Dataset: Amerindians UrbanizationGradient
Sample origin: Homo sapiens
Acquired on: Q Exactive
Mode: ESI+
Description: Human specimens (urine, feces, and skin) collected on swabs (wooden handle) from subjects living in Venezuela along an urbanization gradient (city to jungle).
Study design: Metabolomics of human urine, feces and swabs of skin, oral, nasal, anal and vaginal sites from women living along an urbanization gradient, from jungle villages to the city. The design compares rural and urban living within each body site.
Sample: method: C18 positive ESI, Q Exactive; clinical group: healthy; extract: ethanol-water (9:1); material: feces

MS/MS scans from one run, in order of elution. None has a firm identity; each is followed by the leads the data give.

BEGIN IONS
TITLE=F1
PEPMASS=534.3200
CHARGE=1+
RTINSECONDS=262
81.0701 6 C6H9+
83.0857 6 C6H11+
86.0966 19 C5H12N+
93.0700 5 C7H9+
95.0857 6 C7H11+
104.1071 89 C5H14NO+
107.0857 6 C8H11+
109.1012 5 C8H13+
121.1013 5
125.0000 6 C2H6O4P+
125.0963 7
168.1022 6 C9H14NO2+
184.0736 100 C5H15NO4P+
534.3201 17 C26H49NO8P+ (precursor)
END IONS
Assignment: Tentatively the lipid LPC 18:3;O (C26H48NO8P, [M+H]+). (p = 0.50)

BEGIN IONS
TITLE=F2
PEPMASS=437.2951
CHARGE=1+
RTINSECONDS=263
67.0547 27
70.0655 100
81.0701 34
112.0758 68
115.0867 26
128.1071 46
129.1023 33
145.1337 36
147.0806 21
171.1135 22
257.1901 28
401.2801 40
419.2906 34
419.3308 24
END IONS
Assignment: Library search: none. No confident formula. Fragments with one fitting formula: 145.1337 C7H17N2O+, 129.1023 C6H13N2O+, 128.1071 C7H14NO+, 115.0867 C5H11N2O+, 112.0758 C6H10NO+, 81.0701 C6H9+, 70.0655 C4H8N+, 67.0547 C5H7+. Often a marker: 70.0655 (proline immonium); isomers are possible.

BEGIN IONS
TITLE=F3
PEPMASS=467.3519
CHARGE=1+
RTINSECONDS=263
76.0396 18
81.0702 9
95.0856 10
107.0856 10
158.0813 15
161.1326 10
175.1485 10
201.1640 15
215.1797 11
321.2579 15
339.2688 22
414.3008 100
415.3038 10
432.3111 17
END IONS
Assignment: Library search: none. No confident formula. Fragments with one fitting formula: 161.1326 C12H17+, 158.0813 C7H12NO3+, 107.0856 C8H11+, 95.0856 C7H11+, 81.0702 C6H9+, 76.0396 C2H6NO2+.

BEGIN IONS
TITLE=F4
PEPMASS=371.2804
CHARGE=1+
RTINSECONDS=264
67.0547 69 C5H7+
69.0703 33 C5H9+
81.0701 96 C6H9+
83.0857 36 C6H11+
93.0701 39 C7H9+
95.0856 95 C7H11+
97.1013 34 C7H13+
107.0857 49 C8H11+
109.1013 86 C8H13+
119.0857 39 C9H11+
121.1013 36
125.0963 35
132.0115 100
310.1831 47
END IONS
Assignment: The ion is C21H39O5+. (p = 0.99)

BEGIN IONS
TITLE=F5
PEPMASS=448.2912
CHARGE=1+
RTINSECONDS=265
81.0701 14 C6H9+
83.0858 11 C6H11+
97.1013 22 C7H13+
107.0857 9 C8H11+
123.1170 35 C9H15+
125.0962 36
133.1013 13
171.1018 8 C9H15O3+
187.1331 24 C10H19O3+
189.1123 34 C9H17O4+
227.1282 100 C12H19O4+
243.1593 28 C13H23O4+
245.1386 41 C12H21O5+
413.2539 63 C22H37O7+ (loss of H2O + NH3)
END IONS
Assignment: Ion formula probably C22H42NO8+.

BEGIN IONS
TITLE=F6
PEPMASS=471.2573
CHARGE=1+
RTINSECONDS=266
93.0701 8 C7H9+
95.0857 9 C7H11+
97.1014 15 C7H13+
107.0857 11 C8H11+
125.0963 25
135.1170 18 C10H15+
145.1014 10 C11H13+
163.1120 30 C11H15O+
181.1224 7 C11H17O2+
189.1124 19 C9H17O4+
227.1282 100 C12H19O4+
245.1384 23 C12H21O5+
283.1541 6 C15H23O5+
453.2486 16 C24H37O8+ (loss of H2O)
END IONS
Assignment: C24H39O9+; most likely C24H38O9 as [M+H]+. No structure assigned. (p = 0.83)

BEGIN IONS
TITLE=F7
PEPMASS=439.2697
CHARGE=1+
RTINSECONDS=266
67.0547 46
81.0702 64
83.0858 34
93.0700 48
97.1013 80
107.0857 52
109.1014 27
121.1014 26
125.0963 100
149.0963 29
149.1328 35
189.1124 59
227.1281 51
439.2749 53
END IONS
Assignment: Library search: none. Candidate ion formulas, none certain: C24H39O7+ (score 0.79, explains 100%). Top candidate: [M+H]+ of C24H38O7. If C24H39O7+: fragments: 227.1281 C12H19O4+, 189.1124 C9H17O4+, 149.1328 C11H17+, 149.0963 C10H13O+, 109.1014 C8H13+, 107.0857 C8H11+, 97.1013 C7H13+, 93.0700 C7H9+, 83.0858 C6H11+, 81.0702 C6H9+, 67.0547 C5H7+.

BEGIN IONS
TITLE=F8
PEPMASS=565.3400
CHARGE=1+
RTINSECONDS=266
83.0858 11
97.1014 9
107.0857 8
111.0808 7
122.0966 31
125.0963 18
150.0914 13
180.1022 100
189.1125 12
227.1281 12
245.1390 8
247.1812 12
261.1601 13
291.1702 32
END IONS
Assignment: Ion formula probably C27H50NO11+. The selected precursor is its M+1 isotope peak. (p = 0.69)

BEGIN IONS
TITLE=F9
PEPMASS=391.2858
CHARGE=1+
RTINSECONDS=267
81.0702 23 C6H9+
93.0700 19 C7H9+
95.0856 31 C7H11+
107.0857 33 C8H11+
109.1013 20 C8H13+
121.1013 30
147.1170 28 C11H15+
149.0235 77 C8H5O3+
215.1799 64 C16H23+
309.2571 29 C23H33+ (loss of CH6O4)
327.2683 100 C23H35O+ (loss of CH2O2 + H2O)
337.2524 20 C24H33O+ (loss of 3 H2O)
355.2634 54 C24H35O2+ (loss of 2 H2O)
373.2750 43 C24H37O3+ (loss of H2O)
END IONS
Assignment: C24H39O4+; most likely C24H38O4 as [M+H]+. No structure assigned. Class: Steroids and steroid derivatives. (p = 0.79).
Possible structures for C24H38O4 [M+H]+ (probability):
- 3alpha,12beta-Dihydroxy-5beta-chol-9(11)-en-24-oic Acid, CC(CCC(=O)O)C1CCC2C3CCC4CC(O)CCC4(C)C3=CC(O)C12C: 30%
- 7beta-Hydroxy-12-oxo-5beta-cholan-24-oic Acid, CC(CCC(=O)O)C1CCC2C3C(O)CC4CCCCC4(C)C3CC(=O)C12C: 8%
- 3a,7k-chenodeoxy-cholic-acid, CC(CCC(=O)O)C1CCC2C3C(=O)CC4CC(O)CCC4(C)C3CCC12C: 5%
- CC(CC(O)C(=O)O)C1CCC2C3CCC4CCCCC4(C)C3CC(=O)C12C: 4%
- other: 53%

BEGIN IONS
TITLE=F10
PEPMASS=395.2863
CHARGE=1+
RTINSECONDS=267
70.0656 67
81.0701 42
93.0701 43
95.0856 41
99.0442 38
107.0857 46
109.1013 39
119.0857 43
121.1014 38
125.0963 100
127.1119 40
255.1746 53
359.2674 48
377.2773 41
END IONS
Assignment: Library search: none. No confident formula. Mass differences fit H2O to 377.2773. Fragments with one fitting formula: 127.1119 C8H15O+, 119.0857 C9H11+, 109.1013 C8H13+, 107.0857 C8H11+, 99.0442 C5H7O2+, 95.0856 C7H11+, 93.0701 C7H9+, 81.0701 C6H9+, 70.0656 C4H8N+. Often a marker: 70.0656 (proline immonium); isomers are possible.

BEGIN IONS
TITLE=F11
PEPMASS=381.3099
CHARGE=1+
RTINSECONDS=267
58.0657 13 C3H8N+
70.0655 57 C4H8N+
72.0812 12 C4H10N+
81.0701 22 C6H9+
88.0759 12 C4H10NO+
93.0700 12 C7H9+
95.0857 25 C7H11+
107.0857 12 C8H11+
109.1014 15 C8H13+
121.1014 11
133.1014 11
334.2743 19 C21H36NO2+ (loss of CH5NO)
363.3013 100 C22H39N2O2+ (loss of H2O)
381.3109 38 C22H41N2O3+ (precursor)
END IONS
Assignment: The ion is C22H41N2O3+. A better scan would help confirm this. (p = 0.93)

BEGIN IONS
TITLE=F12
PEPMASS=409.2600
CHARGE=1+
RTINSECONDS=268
67.0547 30 C5H7+
81.0701 68 C6H9+
93.0700 35 C7H9+
95.0856 49 C7H11+
97.1013 45 C7H13+
99.0442 31 C5H7O2+
105.0701 35 C8H9+
107.0856 49 C8H11+
109.1014 30 C8H13+
125.0963 72
147.1169 37 C11H15+
189.1124 28 C9H17O4+
355.2640 47
409.2579 100 C23H37O6+ (precursor)
END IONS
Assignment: Ion formula probably C23H37O6+. The call may need more than this one scan. (p = 0.62)

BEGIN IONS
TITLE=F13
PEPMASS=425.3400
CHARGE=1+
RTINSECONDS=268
71.0495 19 C4H7O+
81.0701 19 C6H9+
95.0856 21 C7H11+
107.0856 22 C8H11+
114.0915 80 C6H12NO+
115.0868 37 C5H11N2O+
119.0857 22 C9H11+
131.1181 70 C6H15N2O+
133.1013 18
157.0975 46 C7H13N2O2+
180.1021 25 C10H14NO2+
259.2057 58
389.3167 41 C24H41N2O2+ (loss of 2 H2O)
407.3277 100 C24H43N2O3+ (loss of H2O)
END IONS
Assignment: Ion formula probably C24H45N2O4+. (p = 0.77)

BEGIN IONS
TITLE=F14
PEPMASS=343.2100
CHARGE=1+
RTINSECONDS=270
71.0859 80 C5H11+
81.0702 56 C6H9+
95.0857 75 C7H11+
97.1013 68 C7H13+
99.0806 91 C6H11O+
107.0857 53 C8H11+
125.0963 100
153.1275 51 C10H17O+
189.1123 80 C9H17O4+
191.1068 66
209.1175 59 C12H17O3+
227.1282 52 C12H19O4+
261.1852 56 C17H25O2+ (loss of CH6O4)
289.1797 64 C18H25O3+ (loss of 3 H2O)
END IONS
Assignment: Ion formula probably C18H31O6+. Another ion of the same compound would help confirm this. (p = 0.65)

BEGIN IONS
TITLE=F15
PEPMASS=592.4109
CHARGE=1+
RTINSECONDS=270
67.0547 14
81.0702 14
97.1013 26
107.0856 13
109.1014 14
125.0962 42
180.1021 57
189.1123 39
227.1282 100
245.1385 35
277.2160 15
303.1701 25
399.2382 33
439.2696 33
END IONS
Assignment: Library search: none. No confident formula. Fragments with one fitting formula: 109.1014 C8H13+, 107.0856 C8H11+, 97.1013 C7H13+, 81.0702 C6H9+, 67.0547 C5H7+.

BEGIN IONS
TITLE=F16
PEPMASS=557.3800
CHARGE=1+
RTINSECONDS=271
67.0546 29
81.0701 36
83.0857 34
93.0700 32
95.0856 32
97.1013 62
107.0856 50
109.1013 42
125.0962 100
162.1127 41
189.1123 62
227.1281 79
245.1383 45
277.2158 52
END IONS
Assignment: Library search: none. Candidate ion formulas, none certain: C29H53N2O8+ (score 0.41, explains 100%). Fragments with one fitting formula: 162.1127 C7H16NO3+, 109.1013 C8H13+, 107.0856 C8H11+, 97.1013 C7H13+, 95.0856 C7H11+, 93.0700 C7H9+, 83.0857 C6H11+, 81.0701 C6H9+, 67.0546 C5H7+.

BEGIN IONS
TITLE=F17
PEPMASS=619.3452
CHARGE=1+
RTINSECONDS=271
148.0733 22 C7H11NNaO+
184.0735 3
202.0839 84 C10H13NNaO2+
203.0873 3
315.1674 100
316.1710 6
327.1677 21
619.3461 6 C33H48N4NaO6+ (precursor)
END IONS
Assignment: [M+Na]+ of C33H48N4O6, probably Stercobilinogen, CCC1C(=O)NC(Cc2[nH]c(Cc3[nH]c(CC4NC(=O)C(C)C4CC)c(C)c3CCC(=O)O)c(CCC(=O)O)c2C)C1C. (p = 0.77).
Possible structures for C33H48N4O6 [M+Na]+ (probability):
- Stercobilinogen, CCC1C(=O)NC(Cc2[nH]c(Cc3[nH]c(CC4NC(=O)C(C)C4CC)c(C)c3CCC(=O)O)c(CCC(=O)O)c2C)C1C: 77%
- other: 23%

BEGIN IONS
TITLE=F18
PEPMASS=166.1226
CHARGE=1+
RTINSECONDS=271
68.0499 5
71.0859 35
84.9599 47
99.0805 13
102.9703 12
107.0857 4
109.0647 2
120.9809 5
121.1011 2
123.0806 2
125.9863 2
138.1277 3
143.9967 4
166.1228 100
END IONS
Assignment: The ion is C10H16NO+.

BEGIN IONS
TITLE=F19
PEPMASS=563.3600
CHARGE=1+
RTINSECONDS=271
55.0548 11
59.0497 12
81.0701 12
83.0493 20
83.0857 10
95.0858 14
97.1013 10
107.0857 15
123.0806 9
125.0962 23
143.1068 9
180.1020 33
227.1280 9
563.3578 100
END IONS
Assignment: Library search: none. No confident formula. Fragments with one fitting formula: 143.1068 C8H15O2+, 107.0857 C8H11+, 97.1013 C7H13+, 95.0858 C7H11+, 83.0857 C6H11+, 83.0493 C5H7O+, 81.0701 C6H9+, 59.0497 C3H7O+, 55.0548 C4H7+.

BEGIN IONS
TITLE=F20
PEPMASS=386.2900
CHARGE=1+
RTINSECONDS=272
55.0548 5 C4H7+
60.0813 19 C3H10N+
67.0546 15 C5H7+
81.0701 24 C6H9+
83.0857 25 C6H11+
85.0286 16 C4H5O2+
95.0856 73 C7H11+
97.1013 10 C7H13+
109.1013 61 C8H13+
123.1169 12 C9H15+
144.1019 6 C7H14NO2+
165.1640 19 C12H21+
183.1745 26 C12H23O+
386.2904 100 C21H40NO5+ (precursor)
END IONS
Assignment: C21H40NO5+; most likely C21H39NO5 as [M+H]+. No structure assigned. (p = 0.82)

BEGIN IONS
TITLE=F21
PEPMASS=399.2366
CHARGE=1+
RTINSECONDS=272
67.0546 62 C5H7+
81.0701 22 C6H9+
83.0857 25 C6H11+
95.0856 30 C7H11+
97.1013 64 C7H13+
107.0856 25 C8H11+
109.1013 100 C8H13+
119.0857 17 C9H11+
125.0962 81
155.1068 21 C9H15O2+
173.1174 20 C9H17O3+
189.1122 64 C9H17O4+
227.1280 51 C12H19O4+
399.2375 52 C21H35O7+ (precursor)
END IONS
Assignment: C21H35O7+; most likely C21H34O7 as [M+H]+. No structure assigned. (p = 0.71)

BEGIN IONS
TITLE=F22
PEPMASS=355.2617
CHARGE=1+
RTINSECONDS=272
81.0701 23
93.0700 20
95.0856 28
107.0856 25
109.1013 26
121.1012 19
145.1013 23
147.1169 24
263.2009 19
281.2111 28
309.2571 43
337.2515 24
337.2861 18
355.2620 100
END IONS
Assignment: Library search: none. No confident formula. Mass differences fit H2O to 337.2515, CH2O2 to 309.2571. Fragments with one fitting formula: 147.1169 C11H15+, 145.1013 C11H13+, 109.1013 C8H13+, 107.0856 C8H11+, 95.0856 C7H11+, 93.0700 C7H9+, 81.0701 C6H9+.

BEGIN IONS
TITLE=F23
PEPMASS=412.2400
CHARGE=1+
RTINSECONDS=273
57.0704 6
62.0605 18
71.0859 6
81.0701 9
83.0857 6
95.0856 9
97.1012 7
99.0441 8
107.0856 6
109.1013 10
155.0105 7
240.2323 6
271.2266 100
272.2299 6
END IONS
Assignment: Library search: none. No confident formula. Fragments with one fitting formula: 109.1013 C8H13+, 107.0856 C8H11+, 99.0441 C5H7O2+, 97.1012 C7H13+, 95.0856 C7H11+, 83.0857 C6H11+, 81.0701 C6H9+, 71.0859 C5H11+, 62.0605 C2H8NO+, 57.0704 C4H9+.

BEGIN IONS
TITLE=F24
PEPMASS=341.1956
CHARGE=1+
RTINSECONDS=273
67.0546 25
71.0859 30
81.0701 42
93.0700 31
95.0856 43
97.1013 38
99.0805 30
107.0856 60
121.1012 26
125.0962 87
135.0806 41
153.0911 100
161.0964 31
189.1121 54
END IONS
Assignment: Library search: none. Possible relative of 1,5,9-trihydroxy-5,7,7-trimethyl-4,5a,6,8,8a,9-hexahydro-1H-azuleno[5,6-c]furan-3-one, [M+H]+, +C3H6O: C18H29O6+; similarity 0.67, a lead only. Candidate ion formulas, none certain: C18H29O6+ (score 0.88, explains 100%). If C18H29O6+: peaks explained: 189.1121 C9H17O4+, 161.0964 C11H13O+, 153.0911 C9H13O2+, 135.0806 C9H11O+, 107.0856 C8H11+, 99.0805 C6H11O+, 97.1013 C7H13+, 95.0856 C7H11+, 93.0700 C7H9+, 81.0701 C6H9+, 71.0859 C5H11+, 67.0546 C5H7+.

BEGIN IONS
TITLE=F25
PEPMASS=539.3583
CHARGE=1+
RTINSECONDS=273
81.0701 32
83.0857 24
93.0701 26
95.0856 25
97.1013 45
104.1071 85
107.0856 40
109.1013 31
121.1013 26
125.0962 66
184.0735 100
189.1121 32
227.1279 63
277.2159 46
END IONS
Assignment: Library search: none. Candidate ion formulas, none certain: C31H47N4O4+ (score 0.09, explains 100%). Fragments with one fitting formula: 109.1013 C8H13+, 107.0856 C8H11+, 104.1071 C5H14NO+, 97.1013 C7H13+, 95.0856 C7H11+, 93.0701 C7H9+, 83.0857 C6H11+, 81.0701 C6H9+. Often a marker: 104.1071 (choline); isomers are possible.

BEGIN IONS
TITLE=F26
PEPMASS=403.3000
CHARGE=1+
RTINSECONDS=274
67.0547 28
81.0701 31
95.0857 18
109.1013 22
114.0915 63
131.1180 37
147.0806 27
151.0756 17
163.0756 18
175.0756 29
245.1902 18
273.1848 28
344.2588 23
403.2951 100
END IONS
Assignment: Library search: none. No confident formula. Fragments with one fitting formula: 131.1180 C6H15N2O+, 114.0915 C6H12NO+, 109.1013 C8H13+, 95.0857 C7H11+, 81.0701 C6H9+, 67.0547 C5H7+.

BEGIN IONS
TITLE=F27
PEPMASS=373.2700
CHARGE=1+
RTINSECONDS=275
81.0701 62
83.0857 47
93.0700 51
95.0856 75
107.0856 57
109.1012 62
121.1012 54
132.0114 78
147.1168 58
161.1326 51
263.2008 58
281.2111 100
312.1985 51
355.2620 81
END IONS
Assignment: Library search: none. No confident formula. Fragments with one fitting formula: 161.1326 C12H17+, 147.1168 C11H15+, 109.1012 C8H13+, 107.0856 C8H11+, 95.0856 C7H11+, 93.0700 C7H9+, 83.0857 C6H11+, 81.0701 C6H9+.

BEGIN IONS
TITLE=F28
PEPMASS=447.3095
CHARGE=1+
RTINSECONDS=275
95.0856 48 C7H11+
97.1012 40 C7H13+
107.0856 46 C8H11+
109.1013 32 C8H13+
119.0856 32 C9H11+
121.1012 35
125.0961 71
133.0648 71 C9H9O+
147.1169 100 C11H15+
189.1122 33 C9H17O4+
227.1275 45 C12H19O4+
247.1692 44 C16H23O2+
393.2791 95 C27H37O2+ (loss of 3 H2O)
411.2895 88 C27H39O3+ (loss of 2 H2O)
END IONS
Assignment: Ion formula probably C27H43O5+. (p = 0.72)

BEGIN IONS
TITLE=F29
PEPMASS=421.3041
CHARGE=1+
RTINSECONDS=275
67.0546 15 C5H7+
72.0811 10 C4H10N+
81.0701 19 C6H9+
95.0856 11 C7H11+
114.0914 43 C6H12NO+
131.1179 27 C6H15N2O+
147.0805 19 C10H11O+
163.0754 12 C10H11O2+
175.0755 18 C11H11O2+
245.1900 13 C17H25O+
255.1743 11
273.1847 19 C18H25O2+
344.2588 16 C22H34NO2+ (loss of C2H7NO2)
403.2956 100 C24H39N2O3+ (loss of H2O)
END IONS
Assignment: C24H41N2O4+; most likely C24H40N2O4 as [M+H]+. No structure assigned. (p = 0.83)
